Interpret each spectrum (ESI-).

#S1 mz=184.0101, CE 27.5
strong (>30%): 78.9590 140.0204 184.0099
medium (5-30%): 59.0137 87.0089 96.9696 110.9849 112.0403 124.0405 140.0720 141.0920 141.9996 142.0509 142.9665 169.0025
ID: Precursor loses C2H2O to 141.9996, CO2 to 140.0204.

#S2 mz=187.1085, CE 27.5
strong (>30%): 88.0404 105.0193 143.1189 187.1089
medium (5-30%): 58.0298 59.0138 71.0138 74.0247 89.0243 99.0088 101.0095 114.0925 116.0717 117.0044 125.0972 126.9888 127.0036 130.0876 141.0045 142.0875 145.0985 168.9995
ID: Precursor loses CO2 to 143.1189, CH3NO to 142.0875. Small ions: 145.0985 C6H13N2O2-, 143.1189 C7H15N2O-, 142.0875 C7H12NO2-, 130.0876 C6H12NO2-, 125.0972 C8H13O-, 116.0717 C5H10NO2-, 114.0925 C6H12NO-, 99.0088 C4H3O3-, 89.0243 C3H5O3-, 88.0404 C3H6NO2-, 74.0247 C2H4NO2-, 71.0138 C3H3O2-, 59.0138 C2H3O2-, 58.0298 C2H4NO-.

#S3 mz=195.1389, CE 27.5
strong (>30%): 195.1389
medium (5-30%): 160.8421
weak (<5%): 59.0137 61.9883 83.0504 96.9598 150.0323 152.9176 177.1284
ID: The ion is C12H19O2-.

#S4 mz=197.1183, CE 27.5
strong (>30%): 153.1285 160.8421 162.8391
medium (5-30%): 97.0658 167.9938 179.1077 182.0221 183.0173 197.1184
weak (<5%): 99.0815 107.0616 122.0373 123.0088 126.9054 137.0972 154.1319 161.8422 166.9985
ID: Precursor loses H2O to 179.1077, CO2 to 153.1285. Small ions: 153.1285 C10H17O-, 97.0658 C6H9O-.

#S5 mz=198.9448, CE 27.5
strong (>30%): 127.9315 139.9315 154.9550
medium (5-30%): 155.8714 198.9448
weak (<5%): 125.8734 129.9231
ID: Reads as inorganic or metal-containing ion.

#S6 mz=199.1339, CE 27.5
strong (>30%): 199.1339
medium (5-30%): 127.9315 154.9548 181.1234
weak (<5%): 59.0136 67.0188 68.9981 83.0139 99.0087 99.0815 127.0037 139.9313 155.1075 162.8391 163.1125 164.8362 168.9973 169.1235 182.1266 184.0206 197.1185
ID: Tentatively the lipid FA 11:1;O (C11H20O3, [M-H]-).
Annotated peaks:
- 59.0136 C2H3O2-
- 83.0139 C4H3O2-
- 99.0087 C4H3O3-
- 99.0815 C6H11O-
- 155.1075 C9H15O2- loss of C2H4O
- 169.1235 C10H17O2- loss of CH2O
- 181.1234 C11H17O2- loss of H2O
- 199.1339 C11H19O3- precursor

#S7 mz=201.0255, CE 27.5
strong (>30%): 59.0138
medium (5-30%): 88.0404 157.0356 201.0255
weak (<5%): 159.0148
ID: Unknown.

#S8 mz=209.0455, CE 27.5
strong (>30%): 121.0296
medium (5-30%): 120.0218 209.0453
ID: [M-H]- of C10H10O5; best candidate, uncertain: 4-[(2-hydroxyethoxy)carbonyl]benzoic acid, O=C(O)c1ccc(C(=O)OCCO)cc1. Class: Benzene and substituted derivatives.
Annotated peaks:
- 120.0218 C7H4O2-•
- 121.0296 C7H5O2- loss of C3H4O3
- 209.0453 C10H9O5- precursor
Structure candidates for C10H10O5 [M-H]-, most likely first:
- 4-[(2-hydroxyethoxy)carbonyl]benzoic acid, O=C(O)c1ccc(C(=O)OCCO)cc1 (51%)
- none of these (49%)

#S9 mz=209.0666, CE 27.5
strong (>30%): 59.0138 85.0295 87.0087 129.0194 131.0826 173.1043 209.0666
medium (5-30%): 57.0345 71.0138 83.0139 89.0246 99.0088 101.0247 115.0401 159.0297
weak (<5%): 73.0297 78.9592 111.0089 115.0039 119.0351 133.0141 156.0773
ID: Ion C7H13O7-, likely [M-H]- of C7H14O7; structure open.
Annotated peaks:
- 57.0345 C3H5O-
- 59.0138 C2H3O2-
- 71.0138 C3H3O2-
- 83.0139 C4H3O2-
- 85.0295 C4H5O2-
- 87.0087 C3H3O3-
- 89.0246 C3H5O3-
- 99.0088 C4H3O3-
- 101.0247 C4H5O3-
- 115.0401 C5H7O3- loss of C2H6O4
- 129.0194 C5H5O4- loss of C2H8O3
- 133.0141 C4H5O5- loss of C3H8O2
- 159.0297 C6H7O5- loss of CH6O2
- 209.0666 C7H13O7- precursor

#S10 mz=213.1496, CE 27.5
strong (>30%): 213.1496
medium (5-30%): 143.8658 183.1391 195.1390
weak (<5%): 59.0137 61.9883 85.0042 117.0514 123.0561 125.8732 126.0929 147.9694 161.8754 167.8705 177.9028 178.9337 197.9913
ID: Tentatively the lipid FA 12:1;O (C12H22O3, [M-H]-).
Annotated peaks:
- 59.0137 C2H3O2-
- 183.1391 C11H19O2- loss of CH2O
- 195.1390 C12H19O2- loss of H2O
- 213.1496 C12H21O3- precursor

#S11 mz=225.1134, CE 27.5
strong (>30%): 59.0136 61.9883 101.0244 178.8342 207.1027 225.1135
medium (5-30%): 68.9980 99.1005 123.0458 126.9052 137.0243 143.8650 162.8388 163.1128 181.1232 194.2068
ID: The ion is C12H17O4-.

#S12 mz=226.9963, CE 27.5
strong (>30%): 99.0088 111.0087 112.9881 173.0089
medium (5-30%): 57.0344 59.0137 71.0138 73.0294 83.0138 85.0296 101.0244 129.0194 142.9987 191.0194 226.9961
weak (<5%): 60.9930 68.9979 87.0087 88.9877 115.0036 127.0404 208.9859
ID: Ion C6H8ClO7-, likely [M-H]- of C6H9ClO7; structure open.
Annotated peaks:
- 57.0344 C3H5O-
- 59.0137 C2H3O2-
- 68.9979 C3HO2-
- 71.0138 C3H3O2-
- 73.0294 C3H5O2-
- 83.0138 C4H3O2-
- 85.0296 C4H5O2-
- 87.0087 C3H3O3-
- 99.0088 C4H3O3-
- 101.0244 C4H5O3-
- 111.0087 C5H3O3-
- 112.9881 C4HO4-
- 129.0194 C5H5O4- loss of CH3ClO3
- 142.9987 C5H3O5- loss of CH5ClO2
- 173.0089 C6H5O6- loss of H3ClO
- 191.0194 C6H7O7- loss of HCl
- 226.9961 C6H8ClO7- precursor
Structure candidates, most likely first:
- O=C1OC(C(O)CO)C2(O)OC12O as [M+Cl]- (8%)
- 5-[(1S)-1,2-dihydroxyethyl]-4-hydroperoxyoxolane-2,3-dione, O=C1OC(C(O)CO)C(OO)C1=O as [M+Cl]- (7%)
- 5-[(1S)-1,2-dihydroxyethyl]-3,3-dihydroxyoxolane-2,4-dione, O=C1OC(C(O)CO)C(=O)C1(O)O as [M+Cl]- (6%)
- O=C(O)C(O)C(O)C(Cl)C(O)C(=O)O as [M-H]- (in silico) (4%)
- none of these (75%)

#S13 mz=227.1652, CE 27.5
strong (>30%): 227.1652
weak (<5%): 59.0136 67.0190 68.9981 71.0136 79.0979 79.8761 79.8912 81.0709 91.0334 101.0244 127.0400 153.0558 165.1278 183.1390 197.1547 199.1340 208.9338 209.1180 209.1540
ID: The ion is C13H23O3-.
Annotated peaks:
- 59.0136 C2H3O2-
- 67.0190 C4H3O-
- 68.9981 C3HO2-
- 71.0136 C3H3O2-
- 81.0709 C6H9-
- 101.0244 C4H5O3-
- 127.0400 C6H7O3-
- 165.1278 C11H17O- loss of C2H6O2
- 183.1390 C11H19O2- loss of C2H4O
- 197.1547 C12H21O2- loss of CH2O
- 199.1340 C11H19O3- loss of C2H4
- 209.1540 C13H21O2- loss of H2O
- 227.1652 C13H23O3- precursor

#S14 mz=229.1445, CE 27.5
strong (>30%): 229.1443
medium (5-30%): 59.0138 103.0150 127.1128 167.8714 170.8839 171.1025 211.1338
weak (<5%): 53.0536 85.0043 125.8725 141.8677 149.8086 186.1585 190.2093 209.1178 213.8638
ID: The ion is C12H21O4-.

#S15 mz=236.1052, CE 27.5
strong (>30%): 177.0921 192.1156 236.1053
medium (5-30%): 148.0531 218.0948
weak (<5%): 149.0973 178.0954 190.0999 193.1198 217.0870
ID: Precursor loses H2O to 218.0948, CO2 to 192.1156.

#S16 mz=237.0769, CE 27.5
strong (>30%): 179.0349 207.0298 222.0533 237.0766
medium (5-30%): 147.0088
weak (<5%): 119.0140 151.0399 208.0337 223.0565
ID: Likely Methyl sinapate, COC(=O)C=Cc1cc(OC)c(O)c(OC)c1 or a close isomer (C12H14O5, [M-H]-).
Annotated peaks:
- 179.0349 C9H7O4- loss of C3H6O
- 207.0298 C10H7O5- loss of C2H6
- 222.0533 C11H10O5-•
- 237.0766 C12H13O5- precursor
Structure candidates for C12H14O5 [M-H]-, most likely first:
- Methyl sinapate, COC(=O)C=Cc1cc(OC)c(O)c(OC)c1 (35%)
- none of these (65%)

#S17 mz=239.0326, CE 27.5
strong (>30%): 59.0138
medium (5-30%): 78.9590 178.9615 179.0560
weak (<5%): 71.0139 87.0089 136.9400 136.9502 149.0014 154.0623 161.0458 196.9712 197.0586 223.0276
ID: Candidate ion formulas, none certain: C7H12O7P- (59% of fragment height). If right, neutral C7H13O7P, [M-H]-. Assuming C7H12O7P-: fragment formulas: 78.9590 O3P-, 59.0138 C2H3O2-.

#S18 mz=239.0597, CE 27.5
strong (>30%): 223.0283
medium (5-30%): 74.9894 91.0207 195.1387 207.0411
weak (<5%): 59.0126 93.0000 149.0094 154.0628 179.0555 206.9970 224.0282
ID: Candidate ion formulas, none certain: C8H15O6S- (29% of fragment height).

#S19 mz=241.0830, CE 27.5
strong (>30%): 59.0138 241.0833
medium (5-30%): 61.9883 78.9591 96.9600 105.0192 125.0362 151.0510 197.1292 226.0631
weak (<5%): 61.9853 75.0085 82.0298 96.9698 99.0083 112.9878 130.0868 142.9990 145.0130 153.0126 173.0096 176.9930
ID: Tentative composition C10H13N2O5-.
Annotated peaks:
- 59.0138 C2H3O2-
- 75.0085 C2H3O3-
- 82.0298 C4H4NO-
- 99.0083 C4H3O3-
- 105.0192 C3H5O4-
- 112.9878 C4HO4-
- 125.0362 C5H5N2O2-
- 142.9990 C5H3O5- loss of C5H10N2
- 151.0510 C7H7N2O2- loss of C3H6O3
- 241.0833 C10H13N2O5- precursor

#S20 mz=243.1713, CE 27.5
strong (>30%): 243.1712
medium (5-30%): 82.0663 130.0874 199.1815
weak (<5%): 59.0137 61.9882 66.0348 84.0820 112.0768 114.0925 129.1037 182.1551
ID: Ion C12H23N2O3-, likely [M-H]- of C12H24N2O3; structure open. Class: Carboxylic acids and derivatives.
Annotated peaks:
- 59.0137 C2H3O2-
- 82.0663 C5H8N-
- 112.0768 C6H10NO-
- 129.1037 C6H13N2O-
- 130.0874 C6H12NO2-
- 182.1551 C11H20NO- loss of CH3NO2
- 199.1815 C11H23N2O- loss of CO2
- 243.1712 C12H23N2O3- precursor
Structure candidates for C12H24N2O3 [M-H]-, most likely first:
- Leucylleucine, CC(C)CC(N)C(=O)NC(CC(C)C)C(=O)O (30%)
- H-Leu-Ile-OH, CCC(C)C(NC(=O)C(N)CC(C)C)C(=O)O (13%)
- H-Ile-Leu-OH, CCC(C)C(N)C(=O)NC(CC(C)C)C(=O)O (5%)
- Isoleucylisoleucine, CCC(C)C(N)C(=O)NC(C(=O)O)C(C)CC (4%)
- none of these (48%)

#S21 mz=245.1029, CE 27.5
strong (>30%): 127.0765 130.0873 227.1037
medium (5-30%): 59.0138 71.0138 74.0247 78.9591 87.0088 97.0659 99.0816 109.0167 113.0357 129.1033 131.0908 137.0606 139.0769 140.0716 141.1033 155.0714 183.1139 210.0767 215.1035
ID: Small ions: 155.0714 C8H11O3-, 141.1033 C7H13N2O-, 140.0716 C7H10NO2-, 139.0769 C8H11O2-, 129.1033 C6H13N2O-, 127.0765 C7H11O2-, 113.0357 C4H5N2O2-, 99.0816 C6H11O-, 97.0659 C6H9O-, 87.0088 C3H3O3-, 74.0247 C2H4NO2-, 71.0138 C3H3O2-, 59.0138 C2H3O2-.

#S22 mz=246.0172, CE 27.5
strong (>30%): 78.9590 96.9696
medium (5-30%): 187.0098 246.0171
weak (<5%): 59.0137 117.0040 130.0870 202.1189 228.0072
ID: Likely Pyridoxal 5'-phosphate, Cc1ncc(COP(=O)(O)O)c(C=O)c1O (C8H10NO6P, [M-H]-). Class: Pyridines and derivatives.
Annotated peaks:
- 78.9590 O3P- metaphosphate
- 96.9696 H2O4P- dihydrogen phosphate
- 246.0171 C8H9NO6P- precursor
Structure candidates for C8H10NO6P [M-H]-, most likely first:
- Pyridoxal 5'-phosphate, Cc1ncc(COP(=O)(O)O)c(C=O)c1O (84%)
- none of these (16%)

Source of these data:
Organism listed for the study: Pinellia ternata
MS platform: Q Exactive
Project: Reference metabolome of Pinellia ternata, several tissues, redundant spectra removed
